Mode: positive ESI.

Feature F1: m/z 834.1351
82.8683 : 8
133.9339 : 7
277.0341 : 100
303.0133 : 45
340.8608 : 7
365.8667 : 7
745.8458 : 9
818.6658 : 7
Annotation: Best ion formula, uncertain: C35H32NO23+. Class: Tannins. Observed at 2.1 min.

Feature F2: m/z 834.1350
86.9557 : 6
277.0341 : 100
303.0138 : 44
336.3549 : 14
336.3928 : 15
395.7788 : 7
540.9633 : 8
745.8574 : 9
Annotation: Best ion formula, uncertain: C35H32NO23+. This scan alone may not settle the call. Observed at 2.8 min.

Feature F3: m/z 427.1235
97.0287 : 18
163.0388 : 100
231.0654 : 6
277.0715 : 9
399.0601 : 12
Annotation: Best ion formula, uncertain: C19H23O11+. Observed at 3.6 min.

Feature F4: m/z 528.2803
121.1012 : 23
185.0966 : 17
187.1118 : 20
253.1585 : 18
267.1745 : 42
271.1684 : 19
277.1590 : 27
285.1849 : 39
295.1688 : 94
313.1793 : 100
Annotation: Fragments: 285.1849 C19H25O2+, 267.1745 C19H23O+. Likely formula C26H38O10 ([M+NH4]+, ion C26H42NO10+). Class: Prenol lipids. Observed at 3.7 min.

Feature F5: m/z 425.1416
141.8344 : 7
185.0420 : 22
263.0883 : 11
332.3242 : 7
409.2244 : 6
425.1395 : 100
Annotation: Mass differences fit C6H10O5 to 263.0883. Fragment formulas: 263.0883 C12H16NaO5+, 185.0420 C6H10NaO5+. Best ion formula, uncertain: C18H26NaO10+. Observed at 3.8 min.
Ranked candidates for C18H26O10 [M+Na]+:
COC(=O)C1=COC(OC2OC(CO)C(O)C(O)C2O)C2C(C)=CC(OC)C12 (0.27)
COC(=O)C1=COC(OC2OC(CO)C(O)C(O)C2O)C2(C)C(C)CC(=O)C12 (0.14)
COC(=O)C1=C(C)OC(OC2OC(CO)C(O)C(O)C2O)C2C(CO)=CCC12 (0.04)
not listed (0.55)

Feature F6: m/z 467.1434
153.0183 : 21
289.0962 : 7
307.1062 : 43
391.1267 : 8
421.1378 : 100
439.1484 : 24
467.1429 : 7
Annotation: Mass differences fit CO to 439.1484, CH2O2 to 421.1378. Candidate ion formulas, none certain: C24H23N2O8+ 0.37; C17H28N2O11P+ 0.11. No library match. Observed at 3.9 min.

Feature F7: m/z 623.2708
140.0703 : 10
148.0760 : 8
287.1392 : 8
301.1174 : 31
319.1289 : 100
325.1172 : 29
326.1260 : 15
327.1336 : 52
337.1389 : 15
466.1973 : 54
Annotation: Best ion formula, uncertain: C29H44NaO13+. This ion alone may not settle the call. Observed at 4.0 min.

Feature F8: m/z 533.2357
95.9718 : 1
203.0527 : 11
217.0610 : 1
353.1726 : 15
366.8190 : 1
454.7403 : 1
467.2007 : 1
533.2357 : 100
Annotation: Mass differences fit C6H12O6 to 353.1726. Assigned ions: 353.1726 C20H26NaO4+, 203.0527 C6H12NaO6+. Best ion formula, uncertain: C26H38NaO10+. Observed at 4.2 min.
Ranked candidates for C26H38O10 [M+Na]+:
CC12CC(=O)C3=C(CCO3)C1CCC13CC(CC(OC4OC(CO)C(O)C(O)C4O)C12)C(O)(CO)C3 (0.10)
not listed (0.90)

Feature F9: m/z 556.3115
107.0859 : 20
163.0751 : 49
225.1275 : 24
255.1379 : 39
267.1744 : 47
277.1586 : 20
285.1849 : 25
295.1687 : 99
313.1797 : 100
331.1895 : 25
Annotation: Peaks explained: 295.1687 C20H23O2+, 267.1744 C19H23O+, 255.1379 C17H19O2+, 163.0751 C10H11O2+. Likely formula C28H42O10 ([M+NH4]+, ion C28H46NO10+). Observed at 4.2 min.

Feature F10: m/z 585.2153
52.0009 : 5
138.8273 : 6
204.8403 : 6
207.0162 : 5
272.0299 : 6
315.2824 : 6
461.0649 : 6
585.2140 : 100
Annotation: Ion formula C25H38NaO14+; adduct and structure open. This scan alone may not settle the call. Observed at 4.2 min.

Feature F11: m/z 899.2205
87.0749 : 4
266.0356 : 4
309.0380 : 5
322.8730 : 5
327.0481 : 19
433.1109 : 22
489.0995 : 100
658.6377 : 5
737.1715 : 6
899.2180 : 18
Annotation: Best ion formula, uncertain: C40H44NaO22+. This ion alone may not settle the call. Observed at 4.4 min.

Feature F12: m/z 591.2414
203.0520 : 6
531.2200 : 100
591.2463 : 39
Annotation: Mass differences fit C2H4O2 to 531.2200. Best ion formula, uncertain: C28H40NaO12+. Observed at 4.5 min.

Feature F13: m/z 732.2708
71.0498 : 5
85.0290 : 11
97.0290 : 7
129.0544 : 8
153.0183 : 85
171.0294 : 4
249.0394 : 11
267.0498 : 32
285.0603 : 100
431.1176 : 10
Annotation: Fragments: 431.1176 C18H23O12+, 285.0603 C12H13O8+, 267.0498 C12H11O7+, 249.0394 C12H9O6+, 153.0183 C7H5O4+, 85.0290 C4H5O2+. Best ion formula, uncertain: C32H46NO18+. Observed at 4.5 min.
Ranked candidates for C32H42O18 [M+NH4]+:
CCC(C)C(=O)c1c(O)c(C)c(OC2OC(COC(=O)c3cc(O)c(O)c(O)c3)C(O)C(O)C2O)c(C)c1OC1OC(CO)C(O)C(O)C1O (0.10)
Cc1c(O)c(C(=O)CC(C)C)c(OC2OC(COC(=O)c3cc(O)c(O)c(O)c3)C(O)C(O)C2O)c(C)c1OC1OC(CO)C(O)C(O)C1O (0.07)
Cc1c(O)c(C(=O)CC(C)C)c(OC2OC(CO)C(O)C(O)C2O)c(C)c1OC1OC(COC(=O)c2cc(O)c(O)c(O)c2)C(O)C(O)C1O (0.06)
not listed (0.77)

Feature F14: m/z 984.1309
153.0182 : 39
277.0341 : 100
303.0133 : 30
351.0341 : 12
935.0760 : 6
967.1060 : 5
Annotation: Likely formula C42H30O27 ([M+NH4]+, ion C42H34NO27+). Class: Tannins. Observed at 4.5 min.
Ranked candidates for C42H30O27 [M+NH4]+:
COC(=O)C1(O)C(=O)C2=C3C(=O)OC(C2O)C(C2OC(=O)c4cc(O)c(O)c(O)c4-c4c(cc(O)c(O)c4O)C(=O)OCC2OC(=O)c2cc(O)c(O)c(O)c2)OC(=O)c2cc(O)c(O)c(O)c2C31 (0.07)
COC(=O)C(=O)CC1C(=O)OC2C3COC(=O)c4cc(O)c(O)c(O)c4-c4c(cc(O)c(O)c4O)C(=O)OC2C(OC(=O)c2cc(O)c(O)c4c2C1C(=O)O4)C(OC(=O)c1cc(O)c(O)c(O)c1)O3 (0.06)
not listed (0.87)

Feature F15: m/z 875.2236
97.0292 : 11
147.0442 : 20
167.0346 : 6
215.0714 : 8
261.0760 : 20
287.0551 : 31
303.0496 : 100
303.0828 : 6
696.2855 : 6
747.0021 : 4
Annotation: Fragment formulas: 303.0496 C15H11O7+, 287.0551 C15H11O6+. Best ion formula, uncertain: C40H43O22+. Observed at 4.6 min.

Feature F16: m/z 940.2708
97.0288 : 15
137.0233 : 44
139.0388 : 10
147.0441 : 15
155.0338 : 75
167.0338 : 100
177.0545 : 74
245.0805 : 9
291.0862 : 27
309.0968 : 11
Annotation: By mass alone: 97.0288 C5H5O2+. No formula scored well. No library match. Observed at 4.6 min.

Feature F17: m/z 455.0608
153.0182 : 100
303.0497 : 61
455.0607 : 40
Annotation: Tentatively O=C(Oc1cc(-c2oc3cc(O)cc(O)c3c(=O)c2O)ccc1O)c1cc(O)c(O)c(O)c1 or a related isomer (C22H14O11, [M+H]+). Observed at 4.6 min.
Ranked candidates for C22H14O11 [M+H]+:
O=C(Oc1c(-c2ccc(O)c(O)c2)oc2cc(O)cc(O)c2c1=O)c1cc(O)c(O)c(O)c1 (0.10)
O=C(Oc1cc(-c2oc3cc(O)cc(O)c3c(=O)c2O)ccc1O)c1cc(O)c(O)c(O)c1 (0.05)
O=C(Oc1cc(O)c2c(=O)c(O)c(-c3ccc(O)c(O)c3)oc2c1)c1cc(O)c(O)c(O)c1 (0.04)
O=C(Oc1c(-c2ccc(O)c(O)c2)oc2cc(O)cc(O)c2c1=O)c1c(O)cc(O)cc1O (0.03)
not listed (0.78)

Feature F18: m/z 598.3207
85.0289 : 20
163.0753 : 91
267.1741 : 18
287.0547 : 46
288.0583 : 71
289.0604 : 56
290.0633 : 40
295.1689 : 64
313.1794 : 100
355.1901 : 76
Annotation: Main product ions: 313.1794 C20H25O3+, 295.1689 C20H23O2+, 287.0547 C15H11O6+, 267.1741 C19H23O+, 163.0753 C10H11O2+, 85.0289 C4H5O2+. Likely formula C30H44O11 ([M+NH4]+, ion C30H48NO11+). Observed at 4.6 min.

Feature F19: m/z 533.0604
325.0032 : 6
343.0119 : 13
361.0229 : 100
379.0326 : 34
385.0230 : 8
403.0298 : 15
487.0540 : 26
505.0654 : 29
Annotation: Mass differences fit CO to 505.0654, CH2O2 to 487.0540. Candidate ion formulas, none certain: C20H23O13P2+ 0.23. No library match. Observed at 4.7 min.

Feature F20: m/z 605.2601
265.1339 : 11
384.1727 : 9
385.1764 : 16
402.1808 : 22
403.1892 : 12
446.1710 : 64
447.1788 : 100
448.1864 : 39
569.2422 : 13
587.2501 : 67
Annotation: Mass differences fit H2O to 587.2501, C8H13NO5 to 402.1808. Peaks explained: 587.2501 C32H35N4O7+, 448.1864 C25H26N3O5+, 446.1710 C25H24N3O5+. Best ion formula, uncertain: C32H37N4O8+. Observed at 4.7 min.

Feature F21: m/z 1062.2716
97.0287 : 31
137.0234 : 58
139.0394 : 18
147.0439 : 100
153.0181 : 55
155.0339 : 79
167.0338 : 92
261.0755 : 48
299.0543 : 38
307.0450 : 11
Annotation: Best ion formula, uncertain: C45H53NNaO27+. This ion alone may not settle the call. Observed at 4.8 min.

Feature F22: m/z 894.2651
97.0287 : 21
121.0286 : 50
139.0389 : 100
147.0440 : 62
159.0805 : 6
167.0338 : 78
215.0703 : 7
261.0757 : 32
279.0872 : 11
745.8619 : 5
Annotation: Best ion formula, uncertain: C40H48NO22+. This ion alone may not settle the call. Observed at 4.8 min.

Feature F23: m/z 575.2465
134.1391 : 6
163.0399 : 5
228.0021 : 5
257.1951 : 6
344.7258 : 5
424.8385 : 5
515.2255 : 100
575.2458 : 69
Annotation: Mass differences fit C2H4O2 to 515.2255. Best ion formula, uncertain: C28H40NaO11+. Observed at 4.9 min.

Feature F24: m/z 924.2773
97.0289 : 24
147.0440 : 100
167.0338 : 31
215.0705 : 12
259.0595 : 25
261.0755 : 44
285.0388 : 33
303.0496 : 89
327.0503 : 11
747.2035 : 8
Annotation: Best ion formula, uncertain: C41H50NO23+. This ion alone may not settle the call. Observed at 5.0 min.

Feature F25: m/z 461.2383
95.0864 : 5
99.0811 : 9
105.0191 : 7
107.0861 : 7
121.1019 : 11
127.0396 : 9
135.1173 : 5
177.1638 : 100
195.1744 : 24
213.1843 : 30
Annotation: Main product ions: 213.1843 C13H25O2+, 195.1744 C13H23O+, 177.1638 C13H21+, 127.0396 C6H7O3+, 121.1019 C9H13+, 99.0811 C6H11O+. Likely formula C22H36O10 ([M+H]+, ion C22H37O10+). Observed at 5.0 min.

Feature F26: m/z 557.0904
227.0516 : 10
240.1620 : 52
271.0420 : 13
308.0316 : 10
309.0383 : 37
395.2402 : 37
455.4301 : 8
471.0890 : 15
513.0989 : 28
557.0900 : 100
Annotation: Mass differences fit CO2 to 513.0989, C3H2O3 to 471.0890. Peaks explained: 513.0989 C23H22NaO12+, 471.0890 C21H20NaO11+, 271.0420 C9H12NaO8+, 227.0516 C8H12NaO6+. Likely formula C24H22O14 ([M+Na]+, ion C24H22NaO14+). Observed at 5.0 min.
Ranked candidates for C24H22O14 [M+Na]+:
UNII-Y21Y84KXUM, O=C(O)CC(=O)OCC1OC(Oc2c(-c3ccc(O)cc3)oc3cc(O)cc(O)c3c2=O)C(O)C(O)C1O (0.10)
O=C(O)CC(=O)OCC1OC(Oc2cc(O)cc3oc(-c4ccc(O)c(O)c4)cc(=O)c23)C(O)C(O)C1O (0.05)
not listed (0.85)

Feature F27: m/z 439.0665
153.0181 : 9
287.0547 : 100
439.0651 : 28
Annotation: Candidate ion formulas, none certain: C17H20NaO10S+ 0.13. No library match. Observed at 5.1 min.

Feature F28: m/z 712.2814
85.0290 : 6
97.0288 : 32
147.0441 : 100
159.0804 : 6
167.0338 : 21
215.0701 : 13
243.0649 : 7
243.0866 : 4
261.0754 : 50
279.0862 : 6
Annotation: Best ion formula, uncertain: C33H46NO16+. This ion alone may not settle the call. Observed at 5.2 min.

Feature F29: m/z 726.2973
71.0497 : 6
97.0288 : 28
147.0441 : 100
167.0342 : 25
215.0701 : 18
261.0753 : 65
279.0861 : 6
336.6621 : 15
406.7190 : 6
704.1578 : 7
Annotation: Fragments: 261.0753 C14H13O5+, 147.0441 C9H7O2+. Best ion formula, uncertain: C34H48NO16+. Observed at 5.3 min.
Ranked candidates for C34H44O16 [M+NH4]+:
CC(=O)OCC1(O)C(OC(C)=O)CC2C(COC3OC(CO)C(O)C(O)C3OC(=O)C=Cc3ccc(O)cc3)=COC(OC(=O)CC(C)C)C21 (0.19)
not listed (0.81)

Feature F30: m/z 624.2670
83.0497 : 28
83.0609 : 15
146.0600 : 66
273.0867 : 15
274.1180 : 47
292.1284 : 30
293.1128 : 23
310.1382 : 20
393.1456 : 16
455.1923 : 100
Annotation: Best ion formula, uncertain: C30H42NO13+. This scan alone may not settle the call. Observed at 5.4 min.
Ranked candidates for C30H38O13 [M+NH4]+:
OCC1OC(OC2C(OCC=Cc3ccc(O)cc3)OC(CO)C(OCC=Cc3ccc(O)cc3)C2O)C(O)C(O)C1O (0.09)
OCC1OC(OC2C(OCC=Cc3ccc(O)cc3)OC(COCC=Cc3ccc(O)cc3)C(O)C2O)C(O)C(O)C1O (0.07)
not listed (0.84)

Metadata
Source: Euphorbia jansenvillensis
MS platform: Orbitrap Fusion
Material: leaf
Setting: botanical garden, adult live plants
Dataset: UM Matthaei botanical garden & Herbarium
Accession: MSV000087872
